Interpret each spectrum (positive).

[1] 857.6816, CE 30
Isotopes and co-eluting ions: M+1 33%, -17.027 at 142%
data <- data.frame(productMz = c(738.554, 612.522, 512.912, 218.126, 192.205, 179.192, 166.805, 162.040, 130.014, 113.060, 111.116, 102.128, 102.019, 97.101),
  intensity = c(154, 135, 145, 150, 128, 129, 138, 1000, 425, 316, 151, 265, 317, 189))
Small ions: 113.060 C6H9O2+, 111.116 C8H15+, 102.128 C6H16N+, 102.019 C3H4NO3+, 97.101 C7H13+. Formula: undetermined. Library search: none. RT = 16.2 min

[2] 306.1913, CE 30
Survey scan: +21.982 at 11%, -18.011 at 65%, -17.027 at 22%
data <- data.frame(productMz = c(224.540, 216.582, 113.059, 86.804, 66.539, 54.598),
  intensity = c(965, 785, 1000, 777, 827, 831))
Best ion formula, uncertain: C14H28NO6+. A better scan would help confirm this. Much of the strong signal is not assigned to this ion. RT = 16.4 min

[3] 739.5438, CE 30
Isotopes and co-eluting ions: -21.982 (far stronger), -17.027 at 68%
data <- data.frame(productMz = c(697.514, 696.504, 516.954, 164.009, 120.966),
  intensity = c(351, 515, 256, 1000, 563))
Best ion formula, uncertain: C40H78NNaO7P+. RT = 16.2 min

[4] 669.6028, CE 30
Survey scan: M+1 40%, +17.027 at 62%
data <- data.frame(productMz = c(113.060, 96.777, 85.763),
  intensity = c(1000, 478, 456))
C41H81O6+; most likely C41H80O6 as [M+H]+. No structure assigned. A better scan would help confirm this. RT = 16.4 min.
Peak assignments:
  m/z 113.060 C6H9O2+

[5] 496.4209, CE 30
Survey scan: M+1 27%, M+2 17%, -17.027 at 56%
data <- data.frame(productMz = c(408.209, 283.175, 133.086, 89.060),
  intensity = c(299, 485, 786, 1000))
Best ion formula, uncertain: C26H58NO7+. RT = 16.4 min.
Peak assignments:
  m/z 283.175 C12H27O7+
Ranked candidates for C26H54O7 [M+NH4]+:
  3,6,9,12,15,18-Hexaoxadotriacontan-1-ol, CCCCCCCCCCCCCCOCCOCCOCCOCCOCCOCCO, p=0.18
  other, p=0.82

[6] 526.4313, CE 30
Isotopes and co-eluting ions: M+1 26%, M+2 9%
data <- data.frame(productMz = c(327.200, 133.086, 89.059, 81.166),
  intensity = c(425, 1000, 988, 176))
C27H60NO8+; most likely C27H56O8 as [M+NH4]+. No structure assigned. Likely class: Organooxygen compounds. RT = 16.3 min.
Peak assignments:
  m/z 327.200 C14H31O8+
Ranked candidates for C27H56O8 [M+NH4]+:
  CCCCCCCCCCCCCOCCOCCOCCOCCOCCOCCOCCO, p=0.30
  CC(C)CCCCCCCCCCOCCOCCOCCOCCOCCOCCOCCO, p=0.07
  CCCCCCCCCCCC(C)OCCOCCOCCOCCOCCOCCOCCO (in silico), p=0.04
  other, p=0.59

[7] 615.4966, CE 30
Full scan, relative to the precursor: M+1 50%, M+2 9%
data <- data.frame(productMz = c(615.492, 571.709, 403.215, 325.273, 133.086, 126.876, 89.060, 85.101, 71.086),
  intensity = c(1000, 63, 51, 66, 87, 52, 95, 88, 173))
Best ion formula, uncertain: C37H68NaO5+. Another ion of the same compound would help confirm this. RT = 16.2 min.
Peak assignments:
  m/z 71.086 C5H11+
  m/z 85.101 C6H13+
  m/z 325.273 C20H37O3+
  m/z 615.492 precursor

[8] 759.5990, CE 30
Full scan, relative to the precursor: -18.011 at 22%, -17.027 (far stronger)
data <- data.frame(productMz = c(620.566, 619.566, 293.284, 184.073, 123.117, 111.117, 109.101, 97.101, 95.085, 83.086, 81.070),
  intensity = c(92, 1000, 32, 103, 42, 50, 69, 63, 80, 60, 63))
Best ion formula, uncertain: C42H84N2O7P+. Another ion of the same compound would help confirm this. RT = 16.2 min.
Peak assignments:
  m/z 81.070 C6H9+
  m/z 83.086 C6H11+
  m/z 95.085 C7H11+
  m/z 97.101 C7H13+
  m/z 109.101 C8H13+
  m/z 111.117 C8H15+
  m/z 123.117 C9H15+
  m/z 184.073 C5H15NO4P+
  m/z 619.566 C40H75O4+

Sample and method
Mass spectrometer: Thermo Orbitrap ID-X Tribrid
Method: positive mode lipidomics, C18
Run type: pooled QC
This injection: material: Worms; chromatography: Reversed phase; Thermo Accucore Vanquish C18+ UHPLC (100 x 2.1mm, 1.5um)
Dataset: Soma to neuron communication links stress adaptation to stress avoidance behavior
